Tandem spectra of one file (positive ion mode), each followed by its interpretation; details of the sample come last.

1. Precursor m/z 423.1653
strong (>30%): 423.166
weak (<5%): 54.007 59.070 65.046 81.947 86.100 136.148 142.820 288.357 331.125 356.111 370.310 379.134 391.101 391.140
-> The ion is C21H27O9+. A better scan would help confirm this. RT = 5.0 min

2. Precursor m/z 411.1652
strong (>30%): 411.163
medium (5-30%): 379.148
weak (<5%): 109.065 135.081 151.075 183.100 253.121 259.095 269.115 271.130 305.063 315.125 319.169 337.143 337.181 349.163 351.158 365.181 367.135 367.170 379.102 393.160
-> Tentative composition C20H27O9+. This ion alone may not settle the call. RT = 5.4 min

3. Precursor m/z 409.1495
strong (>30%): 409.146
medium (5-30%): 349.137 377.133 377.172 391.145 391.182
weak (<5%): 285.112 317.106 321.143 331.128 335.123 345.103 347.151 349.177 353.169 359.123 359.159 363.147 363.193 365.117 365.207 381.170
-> The ion is C20H25O9+. A better scan would help confirm this. RT = 4.4 min

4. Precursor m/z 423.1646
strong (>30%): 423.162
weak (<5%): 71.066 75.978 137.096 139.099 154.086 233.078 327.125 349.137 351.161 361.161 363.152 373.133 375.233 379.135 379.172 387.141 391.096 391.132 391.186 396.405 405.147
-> The ion is C21H27O9+. A better scan would help confirm this. RT = 5.5 min

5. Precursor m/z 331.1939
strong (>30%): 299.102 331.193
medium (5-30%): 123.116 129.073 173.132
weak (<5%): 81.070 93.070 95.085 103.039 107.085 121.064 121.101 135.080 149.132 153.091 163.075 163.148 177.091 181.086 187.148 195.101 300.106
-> By mass alone: 173.132 C13H17+, 163.148 C12H19+, 153.091 C9H13O2+, 149.132 C11H17+, 123.116 C9H15+, 121.101 C9H13+, 121.064 C8H9O+, 107.085 C8H11+, 103.039 C4H7O3+, 95.085 C7H11+, 93.070 C7H9+, 81.070 C6H9+. RT = 4.2 min

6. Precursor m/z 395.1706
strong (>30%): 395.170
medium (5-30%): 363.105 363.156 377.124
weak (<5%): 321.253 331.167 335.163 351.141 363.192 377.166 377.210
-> The ion is C20H27O8+. A better scan would help confirm this. RT = 4.8 min

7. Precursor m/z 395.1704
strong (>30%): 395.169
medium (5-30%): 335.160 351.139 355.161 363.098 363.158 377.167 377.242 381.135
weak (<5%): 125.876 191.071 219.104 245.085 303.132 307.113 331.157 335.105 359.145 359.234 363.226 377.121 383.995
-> The ion is C20H27O8+. A better scan would help confirm this. RT = 5.0 min

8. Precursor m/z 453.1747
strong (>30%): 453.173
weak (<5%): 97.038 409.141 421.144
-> Tentative composition C22H29O10+. A better scan would help confirm this. RT = 5.6 min

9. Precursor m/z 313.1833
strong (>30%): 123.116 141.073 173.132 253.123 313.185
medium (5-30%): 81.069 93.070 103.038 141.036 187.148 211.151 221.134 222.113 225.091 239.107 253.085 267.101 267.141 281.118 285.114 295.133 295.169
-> Precursor loses C2H6O to 267.141. By mass alone: 123.116 C9H15+, 103.038 C4H7O3+, 93.070 C7H9+, 81.069 C6H9+. RT = 4.3 min

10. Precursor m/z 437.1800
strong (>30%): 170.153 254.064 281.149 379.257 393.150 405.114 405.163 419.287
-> Tentative composition C22H29O9+. A better scan would help confirm this. RT = 5.6 min

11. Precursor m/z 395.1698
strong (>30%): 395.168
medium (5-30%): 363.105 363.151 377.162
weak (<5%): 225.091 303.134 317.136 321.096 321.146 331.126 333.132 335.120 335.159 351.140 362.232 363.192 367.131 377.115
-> The ion is C20H27O8+. A better scan would help confirm this. RT = 5.2 min

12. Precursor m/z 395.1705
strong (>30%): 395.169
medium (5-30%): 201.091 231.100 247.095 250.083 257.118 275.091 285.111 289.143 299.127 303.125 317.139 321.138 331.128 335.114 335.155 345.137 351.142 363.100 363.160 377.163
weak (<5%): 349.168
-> Likely formula C20H26O8 ([M+H]+, ion C20H27O8+). RT = 5.4 min

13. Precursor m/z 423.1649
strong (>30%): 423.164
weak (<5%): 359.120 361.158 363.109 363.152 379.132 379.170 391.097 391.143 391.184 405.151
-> The ion is C21H27O9+. A better scan would help confirm this. RT = 5.2 min

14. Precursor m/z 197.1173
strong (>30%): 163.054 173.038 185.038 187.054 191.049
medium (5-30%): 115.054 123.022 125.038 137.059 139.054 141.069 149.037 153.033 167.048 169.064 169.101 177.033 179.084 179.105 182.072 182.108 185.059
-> The ion is C11H17O3+. A better scan would help confirm this. RT = 4.3 min

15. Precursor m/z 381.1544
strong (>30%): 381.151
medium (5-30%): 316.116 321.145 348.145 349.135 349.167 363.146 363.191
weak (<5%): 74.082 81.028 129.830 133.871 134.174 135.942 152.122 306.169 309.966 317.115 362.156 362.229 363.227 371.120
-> The ion is C19H25O8+. A better scan would help confirm this. RT = 4.2 min

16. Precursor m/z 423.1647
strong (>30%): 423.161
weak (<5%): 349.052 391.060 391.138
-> The ion is C21H27O9+. A better scan would help confirm this. RT = 5.5 min

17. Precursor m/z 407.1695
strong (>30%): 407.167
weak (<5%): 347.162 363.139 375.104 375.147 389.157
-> The ion is C21H27O8+. A better scan would help confirm this. RT = 5.6 min

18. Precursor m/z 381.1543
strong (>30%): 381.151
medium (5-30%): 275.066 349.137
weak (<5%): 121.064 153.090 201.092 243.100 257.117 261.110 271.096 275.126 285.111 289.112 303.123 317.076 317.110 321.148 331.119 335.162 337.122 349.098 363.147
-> The ion is C19H25O8+. A better scan would help confirm this. RT = 5.4 min

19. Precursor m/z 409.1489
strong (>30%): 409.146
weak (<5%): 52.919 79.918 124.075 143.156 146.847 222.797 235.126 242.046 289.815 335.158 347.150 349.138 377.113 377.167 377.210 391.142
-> The ion is C20H25O9+. A better scan would help confirm this. RT = 4.5 min

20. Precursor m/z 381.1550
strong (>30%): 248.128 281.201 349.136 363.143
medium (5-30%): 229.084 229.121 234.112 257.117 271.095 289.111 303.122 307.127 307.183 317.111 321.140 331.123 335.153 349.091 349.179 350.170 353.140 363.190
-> Precursor loses H2O to 363.143. RT = 5.0 min

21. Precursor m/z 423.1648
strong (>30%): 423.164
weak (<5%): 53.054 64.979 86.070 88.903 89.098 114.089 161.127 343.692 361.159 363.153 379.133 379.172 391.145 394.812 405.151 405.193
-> The ion is C21H27O9+. A better scan would help confirm this. RT = 5.3 min

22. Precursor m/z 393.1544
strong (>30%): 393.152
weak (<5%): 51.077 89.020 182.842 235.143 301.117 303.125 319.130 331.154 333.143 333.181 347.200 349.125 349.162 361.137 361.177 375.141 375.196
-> The ion is C20H25O8+. A better scan would help confirm this. RT = 5.2 min

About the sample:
Source given for the study: environmental samples
Mass spectrometer: LTQ Orbitrap Elite
Setting: pier ocean water
Method: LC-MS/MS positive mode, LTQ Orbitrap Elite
Material: seawater or river water
Extract: PPL solid-phase extraction
Latitude and longitude as deposited: 32.87 N, 117.26 W
Dataset: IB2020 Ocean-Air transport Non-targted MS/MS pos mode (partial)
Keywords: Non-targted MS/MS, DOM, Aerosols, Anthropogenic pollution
